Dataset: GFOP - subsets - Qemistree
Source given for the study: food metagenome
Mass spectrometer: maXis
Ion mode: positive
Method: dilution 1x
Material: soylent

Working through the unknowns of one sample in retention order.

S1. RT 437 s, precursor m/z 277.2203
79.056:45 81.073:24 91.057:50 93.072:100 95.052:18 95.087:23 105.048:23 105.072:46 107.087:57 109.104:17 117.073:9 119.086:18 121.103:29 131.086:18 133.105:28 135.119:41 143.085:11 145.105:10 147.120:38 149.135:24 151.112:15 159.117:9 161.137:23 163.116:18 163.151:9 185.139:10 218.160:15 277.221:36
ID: Low-mass fragments fit 107.087 C8H11+, 95.087 C7H11+, 93.072 C7H9+, 79.056 C6H7+. Formula candidates: C15H33O2S+ (65% of fragment height). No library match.

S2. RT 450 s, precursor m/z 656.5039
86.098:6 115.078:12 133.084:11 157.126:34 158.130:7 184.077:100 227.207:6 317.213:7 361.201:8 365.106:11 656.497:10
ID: Ion formula probably C37H71NO6P+. Confidence 0.57.
Fragment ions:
- m/z 86.098 C5H12N+
- m/z 184.077 C12H10NO+
- m/z 317.213 C20H29O3+
- m/z 656.497 precursor
Structure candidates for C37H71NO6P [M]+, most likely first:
- 0.11 CCCCCCC=CCCCCCCCC(=O)OP(=O)(OCC[N+](C)(C)C)OC(=O)CCCCCCCC=CCCCCCC
- 0.89 not listed

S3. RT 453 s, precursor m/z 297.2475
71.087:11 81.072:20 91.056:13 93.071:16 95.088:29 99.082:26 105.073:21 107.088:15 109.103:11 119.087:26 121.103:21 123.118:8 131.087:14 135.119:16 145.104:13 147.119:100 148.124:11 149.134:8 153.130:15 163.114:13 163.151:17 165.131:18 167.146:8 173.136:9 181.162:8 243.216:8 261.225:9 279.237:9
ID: Low-mass fragments fit 149.134 C11H17+, 135.119 C10H15+, 123.118 C9H15+, 121.103 C9H13+, 99.082 C6H11O+, 93.071 C7H9+, 71.087 C5H11+. No formula scored well. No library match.

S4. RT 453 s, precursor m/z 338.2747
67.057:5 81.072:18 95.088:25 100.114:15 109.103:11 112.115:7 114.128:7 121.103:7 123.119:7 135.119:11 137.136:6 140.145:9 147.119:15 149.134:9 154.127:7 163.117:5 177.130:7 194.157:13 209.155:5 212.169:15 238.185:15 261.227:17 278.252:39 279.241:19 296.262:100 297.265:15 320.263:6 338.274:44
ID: Neutral losses: C2H2O to 296.262, C2H4O2 to 278.252. Low-mass fragments fit 114.128 C7H16N+, 100.114 C6H14N+. No formula scored well. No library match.

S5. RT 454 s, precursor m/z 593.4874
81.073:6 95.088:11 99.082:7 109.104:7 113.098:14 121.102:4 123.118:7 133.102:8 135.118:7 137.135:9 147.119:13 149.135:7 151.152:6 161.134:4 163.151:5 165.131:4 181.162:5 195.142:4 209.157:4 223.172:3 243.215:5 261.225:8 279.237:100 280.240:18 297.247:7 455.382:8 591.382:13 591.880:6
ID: Low-mass fragments fit 135.118 C10H15+, 123.118 C9H15+, 113.098 C7H13O+, 99.082 C6H11O+. No formula scored well. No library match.

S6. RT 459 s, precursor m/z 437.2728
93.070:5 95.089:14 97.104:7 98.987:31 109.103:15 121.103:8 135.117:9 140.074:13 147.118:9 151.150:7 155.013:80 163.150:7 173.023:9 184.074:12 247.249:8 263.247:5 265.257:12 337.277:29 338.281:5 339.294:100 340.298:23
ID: Ion formula C21H42O7P+; adduct and structure open.

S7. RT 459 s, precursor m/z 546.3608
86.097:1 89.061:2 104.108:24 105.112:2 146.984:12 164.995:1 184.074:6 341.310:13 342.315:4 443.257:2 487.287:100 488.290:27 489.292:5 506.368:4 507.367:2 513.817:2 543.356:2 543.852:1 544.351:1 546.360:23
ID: A weak lead: LPC 18:0, C26H54NO7P, [M+Na]+. Some main peaks are unassigned, so the spectrum may be mixed.

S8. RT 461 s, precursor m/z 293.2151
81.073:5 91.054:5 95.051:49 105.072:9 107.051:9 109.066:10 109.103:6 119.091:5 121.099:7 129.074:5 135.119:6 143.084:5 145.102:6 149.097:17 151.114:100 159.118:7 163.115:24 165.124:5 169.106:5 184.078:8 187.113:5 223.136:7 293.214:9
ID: Low-mass fragments fit 135.119 C10H15+, 109.103 C8H13+. No formula scored well. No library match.

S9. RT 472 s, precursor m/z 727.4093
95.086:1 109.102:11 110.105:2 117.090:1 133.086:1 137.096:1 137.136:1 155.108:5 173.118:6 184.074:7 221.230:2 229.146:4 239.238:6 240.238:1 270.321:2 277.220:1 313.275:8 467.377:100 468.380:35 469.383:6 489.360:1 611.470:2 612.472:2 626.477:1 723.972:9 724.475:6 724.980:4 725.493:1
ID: Probably PI 25:1;O, C34H63O14P, as [M+H]+. Confidence 0.80.
Fragment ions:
- m/z 109.102 C8H13+
- m/z 155.108 C9H15O2+
- m/z 173.118 C9H17O3+
- m/z 229.146 C12H21O4+
- m/z 239.238 C16H31O+
- m/z 313.275 C19H37O3+

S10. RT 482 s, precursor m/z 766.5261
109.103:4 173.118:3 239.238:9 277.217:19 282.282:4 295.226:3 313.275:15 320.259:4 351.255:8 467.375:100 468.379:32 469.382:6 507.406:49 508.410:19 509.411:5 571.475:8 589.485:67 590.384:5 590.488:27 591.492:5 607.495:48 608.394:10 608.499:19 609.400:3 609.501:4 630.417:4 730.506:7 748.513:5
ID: A weak lead: PE 34:1;O3, C39H76NO11P, [M+H]+. Confidence 0.57.
Fragment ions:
- m/z 109.103 C8H13+
- m/z 239.238 C16H31O+
- m/z 277.217 C18H29O2+
- m/z 313.275 C19H37O3+
- m/z 351.255 C21H35O4+
- m/z 467.375 C28H51O5+
- m/z 507.406 C31H55O5+
- m/z 571.475 C37H63O4+ (C2H14NO7P lost)
- m/z 589.485 C37H65O5+ (C2H12NO6P lost)
- m/z 607.495 C37H67O6+ (C2H10NO5P lost)
- m/z 748.513 C39H75NO10P+ (H2O lost)

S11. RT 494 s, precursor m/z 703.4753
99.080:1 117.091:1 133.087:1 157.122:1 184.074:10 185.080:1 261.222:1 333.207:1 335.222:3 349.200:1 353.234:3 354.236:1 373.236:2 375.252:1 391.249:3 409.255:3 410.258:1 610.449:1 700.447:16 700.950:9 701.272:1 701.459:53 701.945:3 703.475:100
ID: Formula candidates: C41H67O9+ (82% of fragment height). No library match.

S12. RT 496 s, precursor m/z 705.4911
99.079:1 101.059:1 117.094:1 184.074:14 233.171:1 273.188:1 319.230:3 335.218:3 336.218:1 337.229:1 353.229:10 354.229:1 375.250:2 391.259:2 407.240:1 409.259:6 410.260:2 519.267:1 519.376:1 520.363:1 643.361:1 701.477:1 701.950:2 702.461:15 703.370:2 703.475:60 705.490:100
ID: Ion C39H70NaO9+, likely [M+Na]+ of C39H70O9; structure open.

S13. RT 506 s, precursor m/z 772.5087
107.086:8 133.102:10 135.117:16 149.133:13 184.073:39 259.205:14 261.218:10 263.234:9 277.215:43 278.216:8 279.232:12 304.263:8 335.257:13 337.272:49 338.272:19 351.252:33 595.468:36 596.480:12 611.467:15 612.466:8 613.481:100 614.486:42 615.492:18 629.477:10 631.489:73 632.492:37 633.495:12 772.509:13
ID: Neutral losses: C2H8NO4P to 631.489, C6H8O6 to 596.480. Low-mass fragments fit 135.117 C10H15+. No formula scored well. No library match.

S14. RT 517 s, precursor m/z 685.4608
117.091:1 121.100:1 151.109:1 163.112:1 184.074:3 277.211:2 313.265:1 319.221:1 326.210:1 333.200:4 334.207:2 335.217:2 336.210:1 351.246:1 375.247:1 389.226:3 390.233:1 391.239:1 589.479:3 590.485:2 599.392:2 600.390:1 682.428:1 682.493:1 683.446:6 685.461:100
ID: Formula candidates: C41H66O6P+ (93% of fragment height). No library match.

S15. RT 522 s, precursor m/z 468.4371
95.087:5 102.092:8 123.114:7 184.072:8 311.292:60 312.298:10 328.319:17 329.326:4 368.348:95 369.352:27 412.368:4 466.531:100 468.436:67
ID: Ion formula C29H58NO3+; adduct and structure open. Confidence 1.00.
Fragment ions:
- m/z 95.087 C7H11+
- m/z 102.092 C5H12NO+
- m/z 311.292 C20H39O2+ (C9H19NO lost)
- m/z 328.319 C20H42NO2+ (C9H16O lost)
- m/z 468.436 precursor

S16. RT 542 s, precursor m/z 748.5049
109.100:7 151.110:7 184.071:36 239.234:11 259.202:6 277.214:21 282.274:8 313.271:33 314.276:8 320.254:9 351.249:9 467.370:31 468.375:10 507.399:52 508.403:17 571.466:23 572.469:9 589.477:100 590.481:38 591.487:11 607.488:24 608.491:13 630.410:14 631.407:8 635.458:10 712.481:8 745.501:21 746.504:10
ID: Neutral losses: C2H8NO4P to 607.488. Formula candidates: C39H75NO10P+ (92% of fragment height). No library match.

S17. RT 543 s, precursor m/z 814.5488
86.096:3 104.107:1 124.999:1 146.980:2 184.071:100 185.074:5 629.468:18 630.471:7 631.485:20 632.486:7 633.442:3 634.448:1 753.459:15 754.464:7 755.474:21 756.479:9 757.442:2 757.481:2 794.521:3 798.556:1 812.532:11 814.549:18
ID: A weak lead: PC 36:4;O2, C44H80NO10P, [M+H]+. Confidence 0.62.
Fragment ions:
- m/z 184.071 C5H15NO4P+

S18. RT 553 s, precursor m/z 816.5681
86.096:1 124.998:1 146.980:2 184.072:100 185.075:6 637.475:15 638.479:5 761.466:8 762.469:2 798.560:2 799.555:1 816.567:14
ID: Ion formula probably C44H83NO10P+. Confidence 0.81.
Fragment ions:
- m/z 184.072 C5H15NO4P+
- m/z 816.567 precursor

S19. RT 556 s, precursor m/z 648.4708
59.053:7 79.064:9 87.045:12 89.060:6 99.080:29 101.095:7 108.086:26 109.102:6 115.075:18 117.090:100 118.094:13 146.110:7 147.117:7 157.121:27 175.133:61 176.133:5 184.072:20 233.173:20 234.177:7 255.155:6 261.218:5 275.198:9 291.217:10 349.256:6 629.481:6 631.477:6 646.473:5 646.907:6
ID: Low-mass fragments fit 109.102 C8H13+, 89.060 C4H9O2+, 87.045 C4H7O2+. Formula candidates: C34H66NO10+ (76% of fragment height). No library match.
